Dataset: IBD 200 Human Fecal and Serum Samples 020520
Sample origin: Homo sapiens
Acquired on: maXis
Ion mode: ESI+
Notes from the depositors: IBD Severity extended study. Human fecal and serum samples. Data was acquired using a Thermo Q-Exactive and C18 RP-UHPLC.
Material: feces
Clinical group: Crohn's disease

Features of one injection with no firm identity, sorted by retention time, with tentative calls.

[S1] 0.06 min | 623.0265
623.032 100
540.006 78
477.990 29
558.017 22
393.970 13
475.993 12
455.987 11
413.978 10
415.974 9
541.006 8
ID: Reads as inorganic or metal-containing ion. This scan alone may not settle the call.

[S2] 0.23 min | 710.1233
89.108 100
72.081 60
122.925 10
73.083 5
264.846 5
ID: Low-mass fragments fit 89.108 C4H13N2+, 72.081 C4H10N+. No confident formula. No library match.

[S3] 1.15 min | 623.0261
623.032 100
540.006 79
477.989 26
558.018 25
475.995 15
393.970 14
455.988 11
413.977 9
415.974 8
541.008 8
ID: Reads as inorganic or metal-containing ion. This scan alone may not settle the call.

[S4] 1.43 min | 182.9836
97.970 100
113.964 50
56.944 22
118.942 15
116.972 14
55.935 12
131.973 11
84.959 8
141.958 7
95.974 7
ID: Reads as inorganic or metal-containing ion.

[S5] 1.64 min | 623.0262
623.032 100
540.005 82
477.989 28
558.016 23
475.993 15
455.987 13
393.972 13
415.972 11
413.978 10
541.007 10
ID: Reads as inorganic or metal-containing ion. This scan alone may not settle the call.

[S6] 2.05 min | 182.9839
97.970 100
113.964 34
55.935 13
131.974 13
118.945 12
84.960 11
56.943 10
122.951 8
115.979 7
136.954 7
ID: Reads as inorganic or metal-containing ion.

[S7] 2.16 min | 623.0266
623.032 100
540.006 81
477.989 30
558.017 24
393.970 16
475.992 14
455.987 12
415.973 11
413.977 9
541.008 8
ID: Reads as inorganic or metal-containing ion.

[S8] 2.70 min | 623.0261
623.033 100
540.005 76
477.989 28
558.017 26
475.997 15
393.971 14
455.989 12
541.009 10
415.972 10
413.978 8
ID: Reads as inorganic or metal-containing ion. This scan alone may not settle the call.
